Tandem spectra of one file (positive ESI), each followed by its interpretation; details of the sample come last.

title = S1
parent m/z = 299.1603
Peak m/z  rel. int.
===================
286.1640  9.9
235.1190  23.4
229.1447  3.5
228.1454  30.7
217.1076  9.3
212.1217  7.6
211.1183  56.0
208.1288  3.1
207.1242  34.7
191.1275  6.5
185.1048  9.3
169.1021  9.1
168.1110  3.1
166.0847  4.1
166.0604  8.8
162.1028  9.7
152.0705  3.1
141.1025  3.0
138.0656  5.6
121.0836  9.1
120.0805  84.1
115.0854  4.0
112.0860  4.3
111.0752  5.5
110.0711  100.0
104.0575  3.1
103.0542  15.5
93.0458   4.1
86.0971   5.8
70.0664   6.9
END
By mass alone: 169.1021 C13H13+, 138.0656 C6H8N3O+, 120.0805 C8H10N+, 110.0711 C5H8N3+, 103.0542 C8H7+, 86.0971 C5H12N+. No confident formula. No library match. Eluted at 3.2 min.

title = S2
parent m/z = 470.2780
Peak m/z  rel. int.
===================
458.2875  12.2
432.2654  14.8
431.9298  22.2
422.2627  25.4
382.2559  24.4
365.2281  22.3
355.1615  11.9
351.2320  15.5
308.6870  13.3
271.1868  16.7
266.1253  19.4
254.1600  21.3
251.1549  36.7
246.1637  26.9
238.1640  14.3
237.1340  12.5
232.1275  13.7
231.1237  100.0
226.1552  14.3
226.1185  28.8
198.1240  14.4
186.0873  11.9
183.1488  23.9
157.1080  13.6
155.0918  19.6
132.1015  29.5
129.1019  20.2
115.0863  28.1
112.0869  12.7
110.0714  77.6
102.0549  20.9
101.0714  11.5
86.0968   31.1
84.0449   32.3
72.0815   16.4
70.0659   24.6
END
By mass alone: 157.1080 C6H13N4O+, 115.0863 C5H11N2O+, 112.0869 C5H10N3+, 102.0549 C4H8NO2+, 101.0714 C4H9N2O+, 86.0968 C5H12N+, 84.0449 C4H6NO+, 72.0815 C4H10N+, 70.0659 C4H8N+. No confident formula. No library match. Eluted at 3.3 min.

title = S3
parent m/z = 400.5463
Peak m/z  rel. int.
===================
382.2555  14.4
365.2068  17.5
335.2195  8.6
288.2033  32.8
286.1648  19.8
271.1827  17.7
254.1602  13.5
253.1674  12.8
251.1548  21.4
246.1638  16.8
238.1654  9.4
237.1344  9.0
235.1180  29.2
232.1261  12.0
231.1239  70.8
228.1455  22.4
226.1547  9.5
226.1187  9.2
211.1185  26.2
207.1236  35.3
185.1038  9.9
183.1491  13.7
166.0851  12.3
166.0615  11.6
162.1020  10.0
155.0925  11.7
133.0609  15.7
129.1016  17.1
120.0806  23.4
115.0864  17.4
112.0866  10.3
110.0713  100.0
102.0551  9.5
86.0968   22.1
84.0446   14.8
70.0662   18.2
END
By mass alone: 162.1020 C9H12N3+, 155.0925 C6H11N4O+, 120.0806 C8H10N+, 115.0864 C5H11N2O+, 112.0866 C5H10N3+, 102.0551 C4H8NO2+, 86.0968 C5H12N+, 84.0446 C4H6NO+, 70.0662 C4H8N+. No confident formula. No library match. Eluted at 3.2 min.

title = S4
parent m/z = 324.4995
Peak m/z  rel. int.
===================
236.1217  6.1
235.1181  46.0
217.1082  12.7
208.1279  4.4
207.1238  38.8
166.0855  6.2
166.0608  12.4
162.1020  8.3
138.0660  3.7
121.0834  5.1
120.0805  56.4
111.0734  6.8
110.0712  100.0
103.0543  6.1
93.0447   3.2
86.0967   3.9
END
By mass alone: 120.0805 C8H10N+, 110.0712 C5H8N3+, 103.0543 C8H7+. No confident formula. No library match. Eluted at 3.3 min.

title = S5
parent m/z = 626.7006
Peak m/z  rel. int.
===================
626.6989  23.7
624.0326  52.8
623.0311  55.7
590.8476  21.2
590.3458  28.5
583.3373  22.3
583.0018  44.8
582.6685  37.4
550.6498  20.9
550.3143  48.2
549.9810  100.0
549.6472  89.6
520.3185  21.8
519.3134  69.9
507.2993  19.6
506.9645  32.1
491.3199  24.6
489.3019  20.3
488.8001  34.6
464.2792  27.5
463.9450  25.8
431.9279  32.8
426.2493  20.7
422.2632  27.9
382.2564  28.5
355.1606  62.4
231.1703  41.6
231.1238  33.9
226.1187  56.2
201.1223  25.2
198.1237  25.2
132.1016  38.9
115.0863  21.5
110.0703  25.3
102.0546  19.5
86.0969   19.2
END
By mass alone: 115.0863 C5H11N2O+, 102.0546 C4H8NO2+, 86.0969 C5H12N+. No confident formula. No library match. Eluted at 3.3 min.

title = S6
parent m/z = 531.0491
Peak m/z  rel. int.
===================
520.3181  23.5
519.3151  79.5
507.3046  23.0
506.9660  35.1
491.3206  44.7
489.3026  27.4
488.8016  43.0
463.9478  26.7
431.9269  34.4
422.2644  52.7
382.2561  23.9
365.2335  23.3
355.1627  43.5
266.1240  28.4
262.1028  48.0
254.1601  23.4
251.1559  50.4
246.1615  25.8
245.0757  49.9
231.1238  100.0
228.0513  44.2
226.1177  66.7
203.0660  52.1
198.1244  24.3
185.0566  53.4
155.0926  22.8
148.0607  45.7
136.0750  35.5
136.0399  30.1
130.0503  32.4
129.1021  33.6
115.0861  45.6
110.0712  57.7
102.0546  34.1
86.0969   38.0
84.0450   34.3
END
By mass alone: 155.0926 C6H11N4O+, 130.0503 C5H8NO3+, 115.0861 C5H11N2O+, 110.0712 C5H8N3+, 102.0546 C4H8NO2+, 86.0969 C5H12N+, 84.0450 C4H6NO+. No confident formula. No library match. Eluted at 3.3 min.

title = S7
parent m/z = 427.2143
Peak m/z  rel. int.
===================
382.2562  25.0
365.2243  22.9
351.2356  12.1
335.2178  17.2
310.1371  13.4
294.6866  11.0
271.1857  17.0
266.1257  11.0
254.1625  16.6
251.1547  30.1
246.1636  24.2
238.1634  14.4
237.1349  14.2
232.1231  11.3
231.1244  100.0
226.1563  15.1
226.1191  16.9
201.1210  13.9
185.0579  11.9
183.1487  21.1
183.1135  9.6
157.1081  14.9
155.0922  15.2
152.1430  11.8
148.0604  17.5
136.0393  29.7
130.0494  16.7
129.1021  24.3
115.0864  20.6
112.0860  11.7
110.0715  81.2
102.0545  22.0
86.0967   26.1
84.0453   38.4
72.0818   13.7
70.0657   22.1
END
By mass alone: 157.1081 C6H13N4O+, 155.0922 C6H11N4O+, 152.1430 C10H18N+, 130.0494 C5H8NO3+, 115.0864 C5H11N2O+, 102.0545 C4H8NO2+, 86.0967 C5H12N+, 84.0453 C4H6NO+, 72.0818 C4H10N+, 70.0657 C4H8N+. No confident formula. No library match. Eluted at 3.3 min.

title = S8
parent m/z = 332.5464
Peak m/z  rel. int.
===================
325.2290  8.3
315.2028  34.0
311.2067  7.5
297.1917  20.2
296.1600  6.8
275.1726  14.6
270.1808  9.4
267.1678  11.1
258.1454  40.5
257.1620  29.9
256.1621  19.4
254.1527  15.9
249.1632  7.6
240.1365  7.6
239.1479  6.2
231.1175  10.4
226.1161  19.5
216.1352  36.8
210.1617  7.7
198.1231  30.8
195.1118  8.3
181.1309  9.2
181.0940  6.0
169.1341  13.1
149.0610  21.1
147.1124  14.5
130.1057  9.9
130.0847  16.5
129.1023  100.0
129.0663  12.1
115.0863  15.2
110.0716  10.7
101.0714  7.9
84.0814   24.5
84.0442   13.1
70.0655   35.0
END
By mass alone: 115.0863 C5H11N2O+, 101.0714 C4H9N2O+, 84.0814 C5H10N+, 84.0442 C4H6NO+, 70.0655 C4H8N+. No confident formula. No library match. Eluted at 3.1 min.

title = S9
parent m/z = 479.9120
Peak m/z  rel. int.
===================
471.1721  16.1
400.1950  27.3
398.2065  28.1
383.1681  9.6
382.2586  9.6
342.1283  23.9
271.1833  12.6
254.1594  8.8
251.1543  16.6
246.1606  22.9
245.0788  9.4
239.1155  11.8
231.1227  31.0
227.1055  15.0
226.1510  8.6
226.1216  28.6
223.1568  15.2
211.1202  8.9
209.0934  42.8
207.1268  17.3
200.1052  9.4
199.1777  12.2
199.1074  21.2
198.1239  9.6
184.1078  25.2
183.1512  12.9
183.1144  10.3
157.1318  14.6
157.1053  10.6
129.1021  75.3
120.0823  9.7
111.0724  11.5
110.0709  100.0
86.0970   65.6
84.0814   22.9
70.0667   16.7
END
By mass alone: 110.0709 C5H8N3+, 86.0970 C5H12N+, 84.0814 C5H10N+. No confident formula. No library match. Eluted at 3.3 min.

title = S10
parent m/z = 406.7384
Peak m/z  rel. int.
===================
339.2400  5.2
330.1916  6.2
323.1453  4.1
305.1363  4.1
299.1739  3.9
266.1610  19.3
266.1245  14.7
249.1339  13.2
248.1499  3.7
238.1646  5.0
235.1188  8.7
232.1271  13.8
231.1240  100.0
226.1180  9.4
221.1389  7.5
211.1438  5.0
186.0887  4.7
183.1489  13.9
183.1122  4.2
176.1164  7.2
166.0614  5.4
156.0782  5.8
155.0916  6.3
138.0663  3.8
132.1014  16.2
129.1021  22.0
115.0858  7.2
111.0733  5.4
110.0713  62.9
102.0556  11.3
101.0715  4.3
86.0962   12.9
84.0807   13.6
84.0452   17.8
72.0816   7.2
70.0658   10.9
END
By mass alone: 115.0858 C5H11N2O+, 102.0556 C4H8NO2+, 86.0962 C5H12N+, 84.0807 C5H10N+, 84.0452 C4H6NO+, 72.0816 C4H10N+, 70.0658 C4H8N+. No confident formula. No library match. Eluted at 3.3 min.

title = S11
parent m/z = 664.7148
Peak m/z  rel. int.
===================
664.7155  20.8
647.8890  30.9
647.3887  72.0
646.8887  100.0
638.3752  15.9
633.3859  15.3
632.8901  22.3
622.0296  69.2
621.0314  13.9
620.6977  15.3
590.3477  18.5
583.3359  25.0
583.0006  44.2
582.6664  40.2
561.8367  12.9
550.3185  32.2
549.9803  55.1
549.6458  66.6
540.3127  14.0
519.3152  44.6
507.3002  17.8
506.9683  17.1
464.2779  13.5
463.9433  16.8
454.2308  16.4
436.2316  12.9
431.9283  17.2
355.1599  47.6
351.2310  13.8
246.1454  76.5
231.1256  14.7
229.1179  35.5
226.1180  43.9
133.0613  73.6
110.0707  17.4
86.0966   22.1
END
By mass alone: 110.0707 C5H8N3+, 86.0966 C5H12N+. No confident formula. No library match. Eluted at 3.2 min.

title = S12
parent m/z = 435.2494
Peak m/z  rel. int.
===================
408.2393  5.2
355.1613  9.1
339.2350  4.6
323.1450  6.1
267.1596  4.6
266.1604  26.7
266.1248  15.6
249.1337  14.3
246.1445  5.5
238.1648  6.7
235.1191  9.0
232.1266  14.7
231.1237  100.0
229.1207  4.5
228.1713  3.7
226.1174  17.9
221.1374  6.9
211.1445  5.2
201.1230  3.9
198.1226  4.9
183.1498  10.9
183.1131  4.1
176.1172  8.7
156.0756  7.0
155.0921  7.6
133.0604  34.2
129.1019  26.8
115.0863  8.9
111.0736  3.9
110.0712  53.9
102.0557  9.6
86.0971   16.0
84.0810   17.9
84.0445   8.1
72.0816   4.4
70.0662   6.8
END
By mass alone: 155.0921 C6H11N4O+, 115.0863 C5H11N2O+, 110.0712 C5H8N3+, 102.0557 C4H8NO2+, 86.0971 C5H12N+, 84.0810 C5H10N+, 84.0445 C4H6NO+. No confident formula. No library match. Eluted at 3.2 min.

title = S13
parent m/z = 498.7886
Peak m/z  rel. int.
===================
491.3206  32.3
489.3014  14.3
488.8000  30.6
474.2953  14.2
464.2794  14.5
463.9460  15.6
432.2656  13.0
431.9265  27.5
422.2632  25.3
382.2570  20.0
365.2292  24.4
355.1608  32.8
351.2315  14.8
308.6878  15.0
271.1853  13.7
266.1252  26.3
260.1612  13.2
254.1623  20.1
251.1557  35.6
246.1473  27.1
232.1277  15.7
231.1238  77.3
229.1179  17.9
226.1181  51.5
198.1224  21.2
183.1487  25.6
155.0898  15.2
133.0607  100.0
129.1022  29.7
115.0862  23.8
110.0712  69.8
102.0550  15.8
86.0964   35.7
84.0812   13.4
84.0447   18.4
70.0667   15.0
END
By mass alone: 115.0862 C5H11N2O+, 110.0712 C5H8N3+, 102.0550 C4H8NO2+, 86.0964 C5H12N+, 84.0812 C5H10N+, 84.0447 C4H6NO+. No confident formula. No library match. Eluted at 3.1 min.

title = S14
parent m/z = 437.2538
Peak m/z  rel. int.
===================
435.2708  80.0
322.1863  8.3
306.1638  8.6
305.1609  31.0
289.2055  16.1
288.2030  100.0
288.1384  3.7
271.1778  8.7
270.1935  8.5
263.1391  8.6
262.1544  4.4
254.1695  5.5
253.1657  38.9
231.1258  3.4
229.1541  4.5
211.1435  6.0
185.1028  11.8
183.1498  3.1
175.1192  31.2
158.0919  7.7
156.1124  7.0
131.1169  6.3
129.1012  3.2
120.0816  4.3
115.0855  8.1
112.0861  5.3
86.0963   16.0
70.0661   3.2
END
By mass alone: 158.0919 C6H12N3O2+, 156.1124 C7H14N3O+, 86.0963 C5H12N+. No confident formula. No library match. Eluted at 3.3 min.

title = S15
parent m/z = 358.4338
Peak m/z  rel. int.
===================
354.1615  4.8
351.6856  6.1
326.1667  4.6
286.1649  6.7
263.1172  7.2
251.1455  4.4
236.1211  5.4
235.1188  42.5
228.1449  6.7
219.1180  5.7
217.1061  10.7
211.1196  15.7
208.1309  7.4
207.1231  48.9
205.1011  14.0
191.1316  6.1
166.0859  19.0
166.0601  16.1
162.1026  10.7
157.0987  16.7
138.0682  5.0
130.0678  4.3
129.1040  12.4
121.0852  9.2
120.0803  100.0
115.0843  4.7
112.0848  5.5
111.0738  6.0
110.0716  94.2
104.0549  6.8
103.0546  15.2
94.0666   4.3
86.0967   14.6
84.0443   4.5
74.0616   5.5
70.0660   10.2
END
By mass alone: 120.0803 C8H10N+, 103.0546 C8H7+, 86.0967 C5H12N+, 70.0660 C4H8N+. No confident formula. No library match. Eluted at 3.2 min.

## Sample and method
Source given for the study: food fermentation metagenome
Instrument: maXis
Preparation in this study: Standard ethanol extraction; C18 reversed-phase UHPLC on a Bruker maXis Impact, positive polarity LC-MS/MS.
Study design: Untargeted metabolomics of a wide range of commercial cheeses from the Global FoodOmics project, extracted with ethanol. The design compares cheese types and styles, with blanks and standards as controls.
This injection: food category: Cheese_blend_of_milks_soft_bloomy; method: C18 RP-UHPLC, positive, maXis Impact; extract: ethanol; material: bloomy cheese
Study: GFOP - Food - Plate7 cheese
Accession: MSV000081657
